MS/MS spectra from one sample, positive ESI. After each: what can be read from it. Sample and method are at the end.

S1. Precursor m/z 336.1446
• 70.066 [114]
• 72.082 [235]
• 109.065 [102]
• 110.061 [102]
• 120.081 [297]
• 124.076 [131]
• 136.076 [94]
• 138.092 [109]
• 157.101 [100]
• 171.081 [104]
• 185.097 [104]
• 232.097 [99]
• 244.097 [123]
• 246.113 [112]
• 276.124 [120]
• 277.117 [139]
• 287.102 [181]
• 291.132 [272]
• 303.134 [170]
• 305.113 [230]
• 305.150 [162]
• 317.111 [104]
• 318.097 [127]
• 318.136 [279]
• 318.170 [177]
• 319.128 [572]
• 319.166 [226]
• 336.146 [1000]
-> Mass differences fit H2O to 318.136, C2H4O2 to 276.124. Low-mass fragments fit 157.101 C12H13+, 120.081 C8H10N+, 110.061 C6H8NO+, 109.065 C7H9O+, 72.082 C4H10N+, 70.066 C4H8N+. Often a marker: 120.081 (phenylalanine immonium), 70.066 (proline immonium); isomers are possible. RT = 239 s

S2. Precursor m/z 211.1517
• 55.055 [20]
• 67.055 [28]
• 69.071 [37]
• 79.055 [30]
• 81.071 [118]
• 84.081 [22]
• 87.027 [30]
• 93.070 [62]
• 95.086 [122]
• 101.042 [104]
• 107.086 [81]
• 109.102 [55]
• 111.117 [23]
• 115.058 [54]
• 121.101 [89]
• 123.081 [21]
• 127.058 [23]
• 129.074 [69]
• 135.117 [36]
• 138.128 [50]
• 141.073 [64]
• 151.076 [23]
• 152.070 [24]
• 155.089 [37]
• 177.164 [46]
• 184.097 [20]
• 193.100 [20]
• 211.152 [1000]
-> Mass differences fit H2S to 177.164, C4H8 to 155.089. Low-mass fragments fit 135.117 C10H15+, 111.117 C8H15+, 109.102 C8H13+, 107.086 C8H11+, 95.086 C7H11+, 93.070 C7H9+, 84.081 C5H10N+, 81.071 C6H9+, 79.055 C6H7+, 69.071 C5H9+, 67.055 C5H7+, 55.055 C4H7+. Often a marker: 84.081 (lysine or pipecolate immonium); isomers are possible. RT = 239 s

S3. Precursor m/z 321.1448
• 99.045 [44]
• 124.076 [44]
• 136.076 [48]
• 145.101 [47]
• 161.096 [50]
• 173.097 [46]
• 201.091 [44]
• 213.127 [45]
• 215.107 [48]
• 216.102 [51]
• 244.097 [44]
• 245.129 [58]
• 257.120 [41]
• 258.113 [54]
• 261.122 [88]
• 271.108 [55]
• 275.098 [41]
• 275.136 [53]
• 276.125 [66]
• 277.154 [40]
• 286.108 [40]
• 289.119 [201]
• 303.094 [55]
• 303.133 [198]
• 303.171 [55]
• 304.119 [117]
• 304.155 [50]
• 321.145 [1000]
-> C16H21N2O5+; most likely C16H20N2O5 as [M+H]+. No structure assigned. Confidence 0.77. RT = 240 s.
Fragment ions: 99.045 C5H7O2+ | 124.076 C7H10NO+ | 136.076 C8H10NO+ | 145.101 C11H13+ | 161.096 C11H13O+ | 173.097 C12H13O+ | 201.091 C13H13O2+ | 213.127 C15H17O+ | 215.107 C14H15O2+ | 216.102 C13H14NO2+ | 244.097 C14H14NO3+ | 245.129 C14H17N2O2+ | 258.113 C15H16NO3+ | 271.108 C15H15N2O3+ | 276.125 C15H18NO4+ | 277.154 C15H21N2O3+ | 286.108 C16H16NO4+ | 289.119 C15H17N2O4+ | 304.119 C16H18NO5+ | 321.145 C16H21N2O5+ precursor
Candidates for C16H20N2O5 [M+H]+, with the chance of each: COCCNC(=O)c1onc(-c2ccc(OC)cc2)c1C(C)O, p=13% | COCCNC(=O)c1c(-c2ccc(OC)cc2)noc1C(C)O, p=8% | something else, p=79%

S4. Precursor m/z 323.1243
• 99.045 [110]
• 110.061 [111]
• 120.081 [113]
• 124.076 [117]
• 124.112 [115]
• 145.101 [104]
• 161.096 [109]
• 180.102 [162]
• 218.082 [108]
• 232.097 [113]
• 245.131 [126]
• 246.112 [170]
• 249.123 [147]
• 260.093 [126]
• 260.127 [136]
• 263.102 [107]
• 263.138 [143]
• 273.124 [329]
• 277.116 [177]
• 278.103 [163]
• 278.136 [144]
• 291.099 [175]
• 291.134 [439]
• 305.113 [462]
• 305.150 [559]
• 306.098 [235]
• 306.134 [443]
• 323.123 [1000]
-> Tentative composition C15H19N2O6+. RT = 240 s

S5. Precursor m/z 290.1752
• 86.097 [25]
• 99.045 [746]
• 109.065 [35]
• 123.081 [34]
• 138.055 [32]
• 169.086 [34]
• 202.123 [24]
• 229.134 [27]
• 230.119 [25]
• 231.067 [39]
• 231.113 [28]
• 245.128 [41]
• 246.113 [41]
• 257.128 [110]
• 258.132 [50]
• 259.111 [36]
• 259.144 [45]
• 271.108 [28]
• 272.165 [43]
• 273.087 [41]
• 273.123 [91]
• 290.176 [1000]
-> Tentative composition C17H24NO3+. Confidence 0.84. RT = 241 s.
Fragment ions: 99.045 C5H7O2+ | 109.065 C7H9O+ | 138.055 C7H8NO2+ | 169.086 C9H13O3+ | 246.113 C14H16NO3+ | 272.165 C17H22NO2+ | 290.176 C17H24NO3+ precursor

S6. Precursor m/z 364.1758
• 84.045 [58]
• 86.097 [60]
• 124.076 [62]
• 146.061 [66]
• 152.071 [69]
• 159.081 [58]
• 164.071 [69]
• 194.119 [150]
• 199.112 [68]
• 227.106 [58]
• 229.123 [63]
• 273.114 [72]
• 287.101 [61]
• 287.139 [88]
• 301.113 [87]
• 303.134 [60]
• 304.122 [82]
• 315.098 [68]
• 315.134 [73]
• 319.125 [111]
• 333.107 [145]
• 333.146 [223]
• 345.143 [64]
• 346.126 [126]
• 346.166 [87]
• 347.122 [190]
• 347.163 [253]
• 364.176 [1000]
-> The ion is C19H26NO6+. A better scan would help confirm this. RT = 241 s

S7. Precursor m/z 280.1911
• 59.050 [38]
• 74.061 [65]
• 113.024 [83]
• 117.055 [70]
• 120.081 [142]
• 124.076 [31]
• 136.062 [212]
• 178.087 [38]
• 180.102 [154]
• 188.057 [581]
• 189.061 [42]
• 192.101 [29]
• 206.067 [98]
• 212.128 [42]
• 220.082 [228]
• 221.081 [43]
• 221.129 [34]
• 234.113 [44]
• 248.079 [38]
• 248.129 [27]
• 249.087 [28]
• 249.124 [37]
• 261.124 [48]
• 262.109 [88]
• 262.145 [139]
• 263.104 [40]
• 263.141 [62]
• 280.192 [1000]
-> Tentative composition C16H26NO3+. A better scan would help confirm this. RT = 242 s

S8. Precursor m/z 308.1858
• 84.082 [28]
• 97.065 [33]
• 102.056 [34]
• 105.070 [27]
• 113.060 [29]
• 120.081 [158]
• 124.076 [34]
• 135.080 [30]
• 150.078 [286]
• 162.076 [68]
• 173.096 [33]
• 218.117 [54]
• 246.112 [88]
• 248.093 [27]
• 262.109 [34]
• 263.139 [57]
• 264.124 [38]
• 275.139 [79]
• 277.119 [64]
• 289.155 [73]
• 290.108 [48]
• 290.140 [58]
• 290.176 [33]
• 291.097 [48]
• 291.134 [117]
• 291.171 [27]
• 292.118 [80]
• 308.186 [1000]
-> Tentative composition C17H26NO4+. A better scan would help confirm this. RT = 242 s

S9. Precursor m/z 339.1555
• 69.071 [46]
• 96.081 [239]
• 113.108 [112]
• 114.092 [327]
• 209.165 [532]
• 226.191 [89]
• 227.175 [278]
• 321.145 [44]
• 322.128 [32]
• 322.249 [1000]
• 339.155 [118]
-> The ion is C16H23N2O6+. A better scan would help confirm this. RT = 243 s

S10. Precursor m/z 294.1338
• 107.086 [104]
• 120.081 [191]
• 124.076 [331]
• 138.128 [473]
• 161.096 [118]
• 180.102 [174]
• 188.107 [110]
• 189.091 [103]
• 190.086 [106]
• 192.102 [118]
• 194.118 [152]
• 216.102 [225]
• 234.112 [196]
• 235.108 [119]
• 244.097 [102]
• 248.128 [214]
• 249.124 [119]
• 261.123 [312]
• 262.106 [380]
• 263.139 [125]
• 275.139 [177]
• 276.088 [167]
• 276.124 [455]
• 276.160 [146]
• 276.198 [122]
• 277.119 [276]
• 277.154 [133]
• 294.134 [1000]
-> C15H20NO5+; most likely C15H19NO5 as [M+H]+. No structure assigned. Confidence 0.84. RT = 244 s.
Fragment ions: 107.086 C8H11+ | 120.081 C8H10N+ | 124.076 C7H10NO+ | 138.128 C9H16N+ | 161.096 C11H13O+ | 180.102 C10H14NO2+ | 188.107 C12H14NO+ | 189.091 C12H13O2+ | 190.086 C11H12NO2+ | 192.102 C11H14NO2+ | 194.118 C11H16NO2+ | 216.102 C13H14NO2+ | 244.097 C14H14NO3+ | 248.128 C14H18NO3+ | 276.124 C15H18NO4+ | 294.134 C15H20NO5+ precursor

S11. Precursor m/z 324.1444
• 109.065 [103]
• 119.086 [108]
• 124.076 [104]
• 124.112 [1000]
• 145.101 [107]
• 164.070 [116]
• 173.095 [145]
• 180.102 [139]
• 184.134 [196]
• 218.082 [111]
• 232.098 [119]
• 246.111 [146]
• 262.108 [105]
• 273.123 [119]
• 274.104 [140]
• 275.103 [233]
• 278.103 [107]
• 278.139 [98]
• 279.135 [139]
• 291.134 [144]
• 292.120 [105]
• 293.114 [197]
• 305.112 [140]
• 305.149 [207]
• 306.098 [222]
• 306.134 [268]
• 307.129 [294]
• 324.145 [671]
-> Tentative composition C16H22NO6+. Confidence 0.88. RT = 244 s.
Fragment ions: 109.065 C7H9O+ | 119.086 C9H11+ | 124.076 C7H10NO+ | 124.112 C8H14N+ | 145.101 C11H13+ | 164.070 C9H10NO2+ | 180.102 C10H14NO2+ | 184.134 C10H18NO2+ | 218.082 C12H12NO3+ | 232.098 C13H14NO3+ | 262.108 C14H16NO4+ | 278.103 C14H16NO5+ | 278.139 C15H20NO4+ | 292.120 C15H18NO5+ | 306.134 C16H20NO5+ | 324.145 C16H22NO6+ precursor

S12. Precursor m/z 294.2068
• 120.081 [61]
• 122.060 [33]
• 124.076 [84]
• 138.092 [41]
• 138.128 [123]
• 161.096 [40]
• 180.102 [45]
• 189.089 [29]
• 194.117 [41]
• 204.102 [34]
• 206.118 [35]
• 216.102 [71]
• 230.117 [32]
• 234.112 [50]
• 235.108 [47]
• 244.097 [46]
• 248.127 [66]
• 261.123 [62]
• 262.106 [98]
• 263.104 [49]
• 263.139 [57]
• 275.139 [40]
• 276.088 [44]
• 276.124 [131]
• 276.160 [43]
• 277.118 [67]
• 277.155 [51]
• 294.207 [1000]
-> C17H28NO3+; most likely C17H27NO3 as [M+H]+. No structure assigned. RT = 245 s

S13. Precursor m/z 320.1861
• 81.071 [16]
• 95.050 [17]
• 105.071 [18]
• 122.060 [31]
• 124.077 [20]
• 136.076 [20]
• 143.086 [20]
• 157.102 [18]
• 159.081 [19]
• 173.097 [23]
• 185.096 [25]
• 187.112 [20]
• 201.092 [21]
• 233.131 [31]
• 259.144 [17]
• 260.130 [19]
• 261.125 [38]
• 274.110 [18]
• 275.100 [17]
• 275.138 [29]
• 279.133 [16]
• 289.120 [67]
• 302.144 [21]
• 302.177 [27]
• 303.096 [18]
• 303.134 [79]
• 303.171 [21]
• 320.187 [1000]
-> Tentative composition C18H26NO4+. A better scan would help confirm this. Confidence 0.79. RT = 245 s.
Fragment ions: 81.071 C6H9+ | 95.050 C6H7O+ | 105.071 C8H9+ | 143.086 C11H11+ | 157.102 C12H13+ | 159.081 C11H11O+ | 173.097 C12H13O+ | 185.096 C13H13O+ | 187.112 C13H15O+ | 201.092 C13H13O2+ | 260.130 C15H18NO3+ | 302.177 C18H24NO3+ | 320.187 C18H26NO4+ precursor

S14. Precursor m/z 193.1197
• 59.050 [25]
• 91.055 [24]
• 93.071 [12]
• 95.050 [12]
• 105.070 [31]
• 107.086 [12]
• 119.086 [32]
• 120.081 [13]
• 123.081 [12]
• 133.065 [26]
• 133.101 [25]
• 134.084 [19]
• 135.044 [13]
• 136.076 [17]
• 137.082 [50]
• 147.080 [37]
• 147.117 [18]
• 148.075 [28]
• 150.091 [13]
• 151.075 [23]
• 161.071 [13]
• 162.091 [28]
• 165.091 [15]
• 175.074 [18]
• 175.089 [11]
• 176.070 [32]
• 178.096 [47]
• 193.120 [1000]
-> Low-mass fragments fit 120.081 C8H10N+, 119.086 C9H11+, 59.050 C3H7O+. Often a marker: 120.081 (phenylalanine immonium); isomers are possible. RT = 245 s

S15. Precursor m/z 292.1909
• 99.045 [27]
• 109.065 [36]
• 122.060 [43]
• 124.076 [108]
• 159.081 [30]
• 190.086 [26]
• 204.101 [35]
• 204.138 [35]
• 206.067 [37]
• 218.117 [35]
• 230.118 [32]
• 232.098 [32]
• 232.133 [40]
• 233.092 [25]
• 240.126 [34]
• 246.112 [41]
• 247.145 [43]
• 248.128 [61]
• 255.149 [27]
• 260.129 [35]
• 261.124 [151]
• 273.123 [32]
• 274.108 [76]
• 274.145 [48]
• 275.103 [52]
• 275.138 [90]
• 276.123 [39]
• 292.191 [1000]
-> The ion is C17H26NO3+. This ion alone may not settle the call. RT = 245 s

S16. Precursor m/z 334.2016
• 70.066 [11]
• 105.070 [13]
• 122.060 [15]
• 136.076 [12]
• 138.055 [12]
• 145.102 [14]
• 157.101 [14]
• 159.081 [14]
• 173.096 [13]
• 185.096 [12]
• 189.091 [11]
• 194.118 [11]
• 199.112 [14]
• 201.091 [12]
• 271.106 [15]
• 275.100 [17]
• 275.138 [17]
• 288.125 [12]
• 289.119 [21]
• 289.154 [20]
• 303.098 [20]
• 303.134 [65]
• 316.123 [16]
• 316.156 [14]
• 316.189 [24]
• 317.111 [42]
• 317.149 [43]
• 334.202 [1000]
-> The ion is C19H28NO4+. A better scan would help confirm this. RT = 246 s

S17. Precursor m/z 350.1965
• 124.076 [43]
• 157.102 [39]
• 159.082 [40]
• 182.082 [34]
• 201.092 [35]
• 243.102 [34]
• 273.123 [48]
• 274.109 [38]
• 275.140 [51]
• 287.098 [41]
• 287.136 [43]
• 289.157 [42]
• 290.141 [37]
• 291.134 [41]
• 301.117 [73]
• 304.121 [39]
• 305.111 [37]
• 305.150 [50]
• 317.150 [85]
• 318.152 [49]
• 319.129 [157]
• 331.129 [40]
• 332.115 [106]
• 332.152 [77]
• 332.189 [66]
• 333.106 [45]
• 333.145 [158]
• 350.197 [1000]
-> Tentative composition C19H28NO5+. A better scan would help confirm this. RT = 246 s

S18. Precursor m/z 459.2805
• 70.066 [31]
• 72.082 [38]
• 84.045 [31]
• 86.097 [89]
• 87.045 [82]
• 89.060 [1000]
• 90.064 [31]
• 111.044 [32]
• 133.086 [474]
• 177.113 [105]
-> Tentatively decaethylene glycol, OCCOCCOCCOCCOCCOCCOCCOCCOCCOCCO (C20H42O11, [M+H]+). Likely class: Organooxygen compounds. Confidence 0.58. RT = 246 s.
Fragment ions: 87.045 C4H7O2+ | 89.060 C4H9O2+ | 177.113 C8H17O4+
Candidates for C20H42O11 [M+H]+, with the chance of each: decaethylene glycol, OCCOCCOCCOCCOCCOCCOCCOCCOCCOCCO, p=58% | something else, p=42%

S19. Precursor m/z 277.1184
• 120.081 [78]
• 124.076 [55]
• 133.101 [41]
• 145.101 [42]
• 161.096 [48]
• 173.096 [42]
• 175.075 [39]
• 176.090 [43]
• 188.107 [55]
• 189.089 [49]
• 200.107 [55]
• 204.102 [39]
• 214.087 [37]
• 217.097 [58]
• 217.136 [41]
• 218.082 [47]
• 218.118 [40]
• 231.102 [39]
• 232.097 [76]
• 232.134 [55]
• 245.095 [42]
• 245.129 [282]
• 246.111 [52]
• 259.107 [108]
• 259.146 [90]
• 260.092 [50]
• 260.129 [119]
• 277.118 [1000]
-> Tentative composition C14H17N2O4+. Confidence 0.75. RT = 247 s.
Fragment ions: 120.081 C8H10N+ | 124.076 C7H10NO+ | 145.101 C11H13+ | 161.096 C11H13O+ | 173.096 C12H13O+ | 175.075 C11H11O2+ | 188.107 C12H14NO+ | 200.107 C13H14NO+ | 204.102 C12H14NO2+ | 214.087 C13H12NO2+ | 217.097 C12H13N2O2+ | 218.082 C12H12NO3+ | 218.118 C13H16NO2+ | 232.097 C13H14NO3+ | 260.092 C14H14NO4+ | 277.118 C14H17N2O4+ precursor

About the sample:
Source given for the study: environmental samples
Extract: PPL solid-phase extraction
Method: laboratory 12
Material: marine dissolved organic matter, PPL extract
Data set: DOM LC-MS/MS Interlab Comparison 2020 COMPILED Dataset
